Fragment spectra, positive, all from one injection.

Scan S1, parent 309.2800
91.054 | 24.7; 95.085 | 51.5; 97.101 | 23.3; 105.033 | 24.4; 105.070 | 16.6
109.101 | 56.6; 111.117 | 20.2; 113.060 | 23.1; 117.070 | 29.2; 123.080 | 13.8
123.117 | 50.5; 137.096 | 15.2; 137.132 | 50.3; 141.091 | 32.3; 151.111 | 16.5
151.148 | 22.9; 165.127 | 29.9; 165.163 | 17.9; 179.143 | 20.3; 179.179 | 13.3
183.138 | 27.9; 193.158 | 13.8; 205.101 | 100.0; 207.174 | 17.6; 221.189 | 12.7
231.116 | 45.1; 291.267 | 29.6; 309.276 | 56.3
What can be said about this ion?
Small ions: 165.163 C12H21+, 151.148 C11H19+, 137.132 C10H17+, 123.117 C9H15+, 123.080 C8H11O+, 111.117 C8H15+, 109.101 C8H13+, 105.070 C8H9+, 97.101 C7H13+, 95.085 C7H11+, 91.054 C7H7+. Possible markers: 91.054 (benzyl or tropylium). Formula: undetermined. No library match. RT = 27.8 min

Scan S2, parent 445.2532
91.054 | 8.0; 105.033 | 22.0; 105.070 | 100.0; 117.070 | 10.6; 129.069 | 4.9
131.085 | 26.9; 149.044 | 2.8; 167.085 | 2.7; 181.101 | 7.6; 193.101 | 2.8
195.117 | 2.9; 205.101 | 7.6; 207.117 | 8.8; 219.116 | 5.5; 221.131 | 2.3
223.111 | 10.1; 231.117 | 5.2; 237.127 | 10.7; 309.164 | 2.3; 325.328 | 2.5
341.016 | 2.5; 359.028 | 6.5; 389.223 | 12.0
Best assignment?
Small ions: 131.085 C10H11+, 117.070 C9H9+, 105.070 C8H9+, 91.054 C7H7+. Ranked ion formulas (unconfirmed): C21H37N2O8+ (88% of fragment height). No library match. RT = 28.0 min

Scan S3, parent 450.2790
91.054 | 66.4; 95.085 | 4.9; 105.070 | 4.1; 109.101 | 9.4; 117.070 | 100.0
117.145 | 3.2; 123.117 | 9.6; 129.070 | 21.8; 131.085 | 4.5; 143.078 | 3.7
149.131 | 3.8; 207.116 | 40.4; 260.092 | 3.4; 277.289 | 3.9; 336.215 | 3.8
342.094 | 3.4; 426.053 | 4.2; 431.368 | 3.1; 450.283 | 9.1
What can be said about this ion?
Small ions: 129.070 C10H9+, 123.117 C9H15+, 117.070 C9H9+, 109.101 C8H13+, 91.054 C7H7+. Possible markers: 91.054 (benzyl or tropylium). Formula: undetermined. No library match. RT = 28.1 min

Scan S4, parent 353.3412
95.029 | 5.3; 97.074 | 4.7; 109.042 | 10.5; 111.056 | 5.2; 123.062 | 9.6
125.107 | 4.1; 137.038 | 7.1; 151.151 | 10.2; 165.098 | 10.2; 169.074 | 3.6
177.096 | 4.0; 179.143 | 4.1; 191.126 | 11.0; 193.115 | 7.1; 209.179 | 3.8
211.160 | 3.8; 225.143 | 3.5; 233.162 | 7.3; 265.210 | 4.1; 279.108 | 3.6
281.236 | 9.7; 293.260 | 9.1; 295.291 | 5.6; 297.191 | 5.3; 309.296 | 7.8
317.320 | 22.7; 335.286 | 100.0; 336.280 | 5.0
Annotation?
Ion formula C23H45O2+; adduct and structure open. A better scan would help confirm this. Much of the strong signal is not assigned to this ion. RT = 28.2 min

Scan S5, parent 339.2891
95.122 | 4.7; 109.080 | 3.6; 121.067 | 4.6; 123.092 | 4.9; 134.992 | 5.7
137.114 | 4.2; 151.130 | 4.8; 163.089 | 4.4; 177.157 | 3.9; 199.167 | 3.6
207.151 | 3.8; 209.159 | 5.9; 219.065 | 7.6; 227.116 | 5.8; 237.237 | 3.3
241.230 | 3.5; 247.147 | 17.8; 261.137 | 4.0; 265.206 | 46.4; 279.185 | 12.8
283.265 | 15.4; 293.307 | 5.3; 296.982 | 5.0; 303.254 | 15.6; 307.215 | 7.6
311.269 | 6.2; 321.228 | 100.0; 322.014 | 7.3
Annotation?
Ion formula C21H39O3+; adduct and structure open. A better scan would help confirm this. Much of the strong signal is not assigned to this ion. RT = 28.2 min

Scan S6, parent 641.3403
91.054 | 8.4 [C7H7+]; 105.033 | 14.5 [C7H5O+]; 115.054 | 6.1 [C9H7+]; 117.070 | 72.8 [C9H9+]; 129.070 | 2.6
167.085 | 7.5 [C13H11+]; 181.101 | 4.9 [C14H13+]; 191.085 | 3.0; 193.101 | 100.0 [C15H13+]; 205.101 | 2.7
207.116 | 5.9 [C16H15+]; 217.101 | 5.5 [C17H13+]; 219.116 | 6.3 [C17H15+]; 295.147 | 10.8 [C23H19+]; 297.163 | 3.3
Best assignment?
Ion formula probably C47H45O2+. (p = 0.60). RT = 28.4 min.
Candidates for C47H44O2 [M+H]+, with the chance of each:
O=C(CC(CC(CC(CC(CC(=O)c1ccccc1)c1ccccc1)c1ccccc1)c1ccccc1)c1ccccc1)c1ccccc1 (in silico) 11%
something else 89%

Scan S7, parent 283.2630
95.085 | 10.9 [C7H11+]; 97.101 | 10.5 [C7H13+]; 105.947 | 2.3; 106.887 | 2.5; 107.085 | 3.3 [C8H11+]
109.101 | 10.3 [C8H13+]; 111.080 | 4.6 [C7H11O+]; 111.116 | 9.7 [C8H15+]; 121.101 | 4.7 [C9H13+]; 123.116 | 6.9 [C9H15+]
125.096 | 5.1 [C8H13O+]; 127.113 | 3.2 [C8H15O+]; 135.117 | 9.3 [C10H15+]; 139.111 | 8.1 [C9H15O+]; 149.132 | 10.0 [C11H17+]
151.148 | 2.8 [C11H19+]; 153.126 | 6.6 [C10H17O+]; 163.148 | 8.7; 167.142 | 5.1 [C11H19O+]; 177.163 | 5.3
181.157 | 2.9; 191.178 | 4.1; 209.189 | 2.7 [C14H25O+]; 247.241 | 18.3 [C18H31+]; 248.245 | 3.7
265.253 | 13.2 [C18H33O+]; 266.255 | 4.1; 283.263 | 100.0 [C18H35O2+ (precursor)]
Identity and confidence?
Likely formula C18H34O2 ([M+H]+, ion C18H35O2+). (p = 0.73). RT = 28.5 min

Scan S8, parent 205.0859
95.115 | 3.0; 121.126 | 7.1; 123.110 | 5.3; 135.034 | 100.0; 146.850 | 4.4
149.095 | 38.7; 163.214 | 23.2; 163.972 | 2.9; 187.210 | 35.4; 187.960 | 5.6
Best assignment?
Ion formula C12H13O3+; adduct and structure open. A better scan would help confirm this. Much of the strong signal is not assigned to this ion. RT = 28.5 min

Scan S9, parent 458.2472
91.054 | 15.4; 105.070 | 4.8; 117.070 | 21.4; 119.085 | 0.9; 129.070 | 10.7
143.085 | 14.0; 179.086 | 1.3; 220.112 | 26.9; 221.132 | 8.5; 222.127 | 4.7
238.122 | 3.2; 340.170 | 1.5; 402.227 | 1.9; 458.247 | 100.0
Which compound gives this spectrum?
Ranked ion formulas (unconfirmed): C33H32NO+ (96% of fragment height); C25H36N3O3S+ (96% of fragment height). The first would be C33H31NO as [M+H]+. Under C33H32NO+: peaks explained: 340.170 C24H22NO+, 238.122 C16H16NO+, 222.127 C16H16N+, 221.132 C17H17+, 220.112 C16H14N+, 179.086 C14H11+, 143.085 C11H11+, 129.070 C10H9+, 117.070 C9H9+, 105.070 C8H9+, 91.054 C7H7+. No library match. RT = 28.7 min

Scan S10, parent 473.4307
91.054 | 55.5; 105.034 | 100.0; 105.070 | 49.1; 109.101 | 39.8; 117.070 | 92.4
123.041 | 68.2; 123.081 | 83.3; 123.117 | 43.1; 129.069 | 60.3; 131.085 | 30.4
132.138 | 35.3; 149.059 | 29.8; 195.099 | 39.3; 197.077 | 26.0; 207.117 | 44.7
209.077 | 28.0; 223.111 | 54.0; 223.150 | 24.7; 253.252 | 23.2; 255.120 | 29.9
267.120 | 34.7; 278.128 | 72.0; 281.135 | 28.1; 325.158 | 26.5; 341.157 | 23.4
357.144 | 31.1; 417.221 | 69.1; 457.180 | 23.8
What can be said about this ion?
Small ions: 132.138 C7H18NO+, 131.085 C10H11+, 129.069 C10H9+, 123.117 C9H15+, 123.081 C8H11O+, 117.070 C9H9+, 109.101 C8H13+, 105.070 C8H9+, 91.054 C7H7+. Possible markers: 91.054 (benzyl or tropylium). Ranked ion formulas (unconfirmed): C27H57N2O4+ (62% of fragment height). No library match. RT = 28.7 min

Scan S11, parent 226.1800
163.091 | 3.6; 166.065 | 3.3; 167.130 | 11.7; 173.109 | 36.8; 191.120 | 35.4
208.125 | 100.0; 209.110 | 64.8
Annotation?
Ion formula C13H24NO2+; adduct and structure open. A better scan would help confirm this. Much of the strong signal is not assigned to this ion. RT = 28.7 min

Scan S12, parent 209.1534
91.054 | 6.3 [C7H7+]; 93.070 | 19.0 [C7H9+]; 95.085 | 60.4 [C7H11+]; 97.065 | 11.7 [C6H9O+]; 100.112 | 19.8
105.070 | 4.8 [C8H9+]; 107.085 | 30.8 [C8H11+]; 109.065 | 5.0 [C7H9O+]; 109.101 | 19.5 [C8H13+]; 111.080 | 5.8 [C7H11O+]
119.085 | 4.3 [C9H11+]; 121.101 | 12.3 [C9H13+]; 123.080 | 3.7 [C8H11O+]; 131.049 | 11.2; 131.085 | 16.8 [C10H11+]
133.101 | 6.5 [C10H13+]; 135.080 | 8.1 [C9H11O+]; 135.117 | 4.4 [C10H15+]; 145.101 | 5.9 [C11H13+]; 147.117 | 12.3 [C11H15+]
149.096 | 7.5 [C10H13O+]; 149.132 | 34.6 [C11H17+]; 163.148 | 17.9 [C12H19+]; 166.122 | 5.2; 173.132 | 39.8 [C13H17+]
182.190 | 8.3; 191.143 | 27.7 [C13H19O+]; 209.153 | 100.0 [C13H21O2+ (precursor)]
Annotation?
Likely formula C13H20O2 ([M+H]+, ion C13H21O2+). (p = 0.75). RT = 28.8 min

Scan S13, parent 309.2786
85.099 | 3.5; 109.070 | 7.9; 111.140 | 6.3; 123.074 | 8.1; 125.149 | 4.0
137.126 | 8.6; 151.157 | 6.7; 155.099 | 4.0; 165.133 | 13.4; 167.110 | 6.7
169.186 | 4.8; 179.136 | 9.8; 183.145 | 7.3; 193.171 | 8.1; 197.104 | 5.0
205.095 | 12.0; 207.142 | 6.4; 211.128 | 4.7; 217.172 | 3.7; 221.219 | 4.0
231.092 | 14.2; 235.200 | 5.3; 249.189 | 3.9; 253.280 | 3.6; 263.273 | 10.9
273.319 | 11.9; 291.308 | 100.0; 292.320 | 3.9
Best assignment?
Ion formula probably C20H37O2+. Much of the strong signal is not assigned to this ion. RT = 28.8 min

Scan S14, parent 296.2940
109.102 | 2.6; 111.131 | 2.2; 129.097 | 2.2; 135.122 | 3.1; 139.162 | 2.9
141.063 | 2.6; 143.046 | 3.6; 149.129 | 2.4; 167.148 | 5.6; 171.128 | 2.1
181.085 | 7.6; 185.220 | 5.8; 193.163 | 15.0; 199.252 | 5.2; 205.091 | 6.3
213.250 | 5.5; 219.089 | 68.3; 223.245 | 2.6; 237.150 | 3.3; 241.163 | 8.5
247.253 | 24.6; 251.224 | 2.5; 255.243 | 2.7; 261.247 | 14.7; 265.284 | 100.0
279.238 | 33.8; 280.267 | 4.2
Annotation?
Ion formula probably C19H38NO+. A better scan would help confirm this. Much of the strong signal is not assigned to this ion. RT = 28.9 min

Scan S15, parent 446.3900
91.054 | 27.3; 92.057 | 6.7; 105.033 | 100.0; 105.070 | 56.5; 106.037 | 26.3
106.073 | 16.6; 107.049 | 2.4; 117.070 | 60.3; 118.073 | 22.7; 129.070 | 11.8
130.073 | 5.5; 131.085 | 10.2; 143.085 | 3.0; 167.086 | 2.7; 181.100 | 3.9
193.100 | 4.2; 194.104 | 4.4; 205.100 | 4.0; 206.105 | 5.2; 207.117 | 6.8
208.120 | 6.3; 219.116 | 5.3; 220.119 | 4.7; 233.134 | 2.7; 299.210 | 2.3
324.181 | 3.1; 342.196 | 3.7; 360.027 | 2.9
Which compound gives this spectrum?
Small ions: 131.085 C10H11+, 129.070 C10H9+, 117.070 C9H9+, 105.070 C8H9+, 91.054 C7H7+. Possible markers: 91.054 (benzyl or tropylium). Formula: undetermined. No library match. RT = 28.9 min

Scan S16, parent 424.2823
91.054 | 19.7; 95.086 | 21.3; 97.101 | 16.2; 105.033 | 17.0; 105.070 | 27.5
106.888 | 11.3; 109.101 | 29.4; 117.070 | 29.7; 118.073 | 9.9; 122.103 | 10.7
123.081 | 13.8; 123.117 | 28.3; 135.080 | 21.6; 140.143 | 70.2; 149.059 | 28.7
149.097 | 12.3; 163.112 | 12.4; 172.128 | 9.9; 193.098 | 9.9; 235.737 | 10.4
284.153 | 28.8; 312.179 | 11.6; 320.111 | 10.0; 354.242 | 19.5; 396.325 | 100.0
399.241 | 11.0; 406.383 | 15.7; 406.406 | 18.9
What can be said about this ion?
Small ions: 163.112 C11H15O+, 149.097 C10H13O+, 140.143 C9H18N+, 123.117 C9H15+, 123.081 C8H11O+, 117.070 C9H9+, 109.101 C8H13+, 105.070 C8H9+, 97.101 C7H13+, 95.086 C7H11+, 91.054 C7H7+. Possible markers: 91.054 (benzyl or tropylium). Formula: undetermined. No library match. RT = 29.0 min

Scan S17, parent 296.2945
91.054 | 2.2 [C7H7+]; 95.085 | 4.4 [C7H11+]; 97.061 | 1.1; 97.064 | 1.3; 97.101 | 42.2 [C7H13+]
100.075 | 3.2 [C5H10NO+]; 109.101 | 3.1 [C8H13+]; 111.117 | 23.0 [C8H15+]; 114.091 | 4.9 [C6H12NO+]; 123.117 | 2.2 [C9H15+]
124.119 | 1.8; 125.132 | 5.8 [C9H17+]; 128.107 | 7.4 [C7H14NO+]; 135.118 | 1.2; 142.122 | 7.6 [C8H16NO+]
156.138 | 8.0 [C9H18NO+]; 158.868 | 1.3; 170.154 | 8.0 [C10H20NO+]; 184.169 | 7.9 [C11H22NO+]; 198.185 | 7.7 [C12H24NO+]
212.201 | 5.3 [C13H26NO+]; 218.105 | 4.7; 226.216 | 6.7 [C14H28NO+]; 231.138 | 1.1; 240.230 | 2.6
254.283 | 6.6 [C17H36N+]; 294.342 | 1.1; 296.294 | 100.0 [C19H38NO+ (precursor)]
What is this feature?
Likely formula C19H37NO ([M+H]+, ion C19H38NO+). (p = 0.95). RT = 29.1 min

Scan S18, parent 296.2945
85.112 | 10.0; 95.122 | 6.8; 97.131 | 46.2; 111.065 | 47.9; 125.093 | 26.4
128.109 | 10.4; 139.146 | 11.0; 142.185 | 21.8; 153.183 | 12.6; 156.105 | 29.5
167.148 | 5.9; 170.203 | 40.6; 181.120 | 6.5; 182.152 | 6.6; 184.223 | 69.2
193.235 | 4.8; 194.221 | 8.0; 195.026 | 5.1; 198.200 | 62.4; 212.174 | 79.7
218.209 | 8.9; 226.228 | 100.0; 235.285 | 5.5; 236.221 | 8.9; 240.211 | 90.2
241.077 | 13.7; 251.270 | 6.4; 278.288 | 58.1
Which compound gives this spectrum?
Ion formula probably C19H38NO+. Much of the strong signal is not assigned to this ion. RT = 29.1 min

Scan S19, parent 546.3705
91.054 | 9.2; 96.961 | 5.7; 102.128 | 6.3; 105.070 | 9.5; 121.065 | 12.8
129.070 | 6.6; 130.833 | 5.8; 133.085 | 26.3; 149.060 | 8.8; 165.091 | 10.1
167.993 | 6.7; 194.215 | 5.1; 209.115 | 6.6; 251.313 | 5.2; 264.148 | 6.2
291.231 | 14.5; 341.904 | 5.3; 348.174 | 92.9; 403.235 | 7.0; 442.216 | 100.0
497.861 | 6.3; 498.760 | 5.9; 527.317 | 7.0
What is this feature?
Small ions: 129.070 C10H9+, 121.065 C8H9O+, 105.070 C8H9+, 102.128 C6H16N+, 91.054 C7H7+. Formula: undetermined. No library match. RT = 29.2 min

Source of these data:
Sample origin: Homo sapiens
Acquired on: LTQ Orbitrap Velos
Study design: Lipidomics of primary human airway epithelial cells infected with recombinant icMERS-CoV or mock-treated, sampled over a 0 to 48 h time course. The design compares infected with time-matched mock cells to define the host lipid response.
Treatment: mock infection
Extract: MPLEx chloroform/methanol, lipid phase
Time: 48 h
Method: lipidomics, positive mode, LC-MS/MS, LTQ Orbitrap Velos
Material: primary human airway epithelial cells
Project: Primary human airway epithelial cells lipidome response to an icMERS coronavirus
